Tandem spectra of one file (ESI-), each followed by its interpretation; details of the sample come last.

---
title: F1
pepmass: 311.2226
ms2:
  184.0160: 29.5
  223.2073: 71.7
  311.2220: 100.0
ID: Ion formula C18H31O4-; adduct and structure open. A better scan would help confirm this. Confidence 0.90. The spectrum may be mixed. RT = 12.3 min Energy setting: 30.
Assigned peaks: 311.2220: precursor | 223.2073: C15H27O- (loss of C3H4O3)

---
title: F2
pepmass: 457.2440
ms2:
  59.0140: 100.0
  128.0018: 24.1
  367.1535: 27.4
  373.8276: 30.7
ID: Ion formula probably C23H37O9-. A better scan would help confirm this. Confidence 0.72. The spectrum may be mixed. RT = 12.3 min Energy setting: 30.
Assigned peaks: 59.0140: C2H3O2-

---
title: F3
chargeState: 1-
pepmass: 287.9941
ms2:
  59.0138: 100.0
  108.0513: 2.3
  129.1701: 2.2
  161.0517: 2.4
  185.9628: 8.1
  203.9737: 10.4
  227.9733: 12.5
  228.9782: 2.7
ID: Mass differences fit C2H4O2 to 227.9733. Ranked ion formulas (unconfirmed): C8H8N3O5P2- 0.64; C6H11NO8PS- 0.16. If right, neutral C8H9N3O5P2, [M-H]-. If C8H8N3O5P2-: main product ions: 227.9733 C6H4N3O3P2-, 203.9737 C4H4N3O3P2-, 59.0138 C2H3O2-. RT = 12.3 min Energy setting: 30.

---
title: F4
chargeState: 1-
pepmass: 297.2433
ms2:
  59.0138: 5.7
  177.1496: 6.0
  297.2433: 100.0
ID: Likely formula C18H34O3 ([M-H]-, ion C18H33O3-). A better scan would help confirm this. Confidence 0.74. RT = 12.3 min Energy setting: 30.
Assigned peaks: 297.2433: precursor | 177.1496: C9H21O3- | 59.0138: C2H3O2-

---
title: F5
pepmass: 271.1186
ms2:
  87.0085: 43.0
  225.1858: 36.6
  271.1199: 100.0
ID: Ion formula C13H19O6-; adduct and structure open. A better scan would help confirm this. Confidence 0.96. The spectrum may be mixed. RT = 12.3 min Energy setting: 30.
Assigned peaks: 271.1199: precursor | 87.0085: C3H3O3-

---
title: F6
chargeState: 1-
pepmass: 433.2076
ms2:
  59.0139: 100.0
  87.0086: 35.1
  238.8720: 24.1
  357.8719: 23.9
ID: Ion formula probably C20H33O10-. Confidence 0.69. RT = 12.3 min Energy setting: 30.
Assigned peaks: 87.0086: C3H3O3- | 59.0139: C2H3O2-

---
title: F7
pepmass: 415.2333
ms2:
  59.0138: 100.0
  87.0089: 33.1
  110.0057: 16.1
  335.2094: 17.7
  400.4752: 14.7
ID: Ion formula probably C21H35O8-. Confidence 0.89. The spectrum may be mixed. RT = 12.3 min Energy setting: 30.
Assigned peaks: 87.0089: C3H3O3- | 59.0138: C2H3O2-

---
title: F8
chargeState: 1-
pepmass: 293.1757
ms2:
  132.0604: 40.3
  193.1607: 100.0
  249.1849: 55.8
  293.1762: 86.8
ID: Likely formula C17H26O4 ([M-H]-, ion C17H25O4-). Confidence 0.71. RT = 12.3 min Energy setting: 30.
Assigned peaks: 293.1762: precursor | 193.1607: C13H21O-

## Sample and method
Organism or sample type: Caenorhabditis elegans
Instrument: Thermo Orbitrap ID-X Tribrid
Preparation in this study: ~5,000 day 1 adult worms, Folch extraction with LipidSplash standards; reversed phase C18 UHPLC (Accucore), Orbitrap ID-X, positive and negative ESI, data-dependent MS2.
Time: day 1 adult
Medium: NGM plates with OP50, 51 mM NaCl
Material: whole worms (day 1 adults)
Genotype: wild type
Method: negative mode lipidomics, C18
Data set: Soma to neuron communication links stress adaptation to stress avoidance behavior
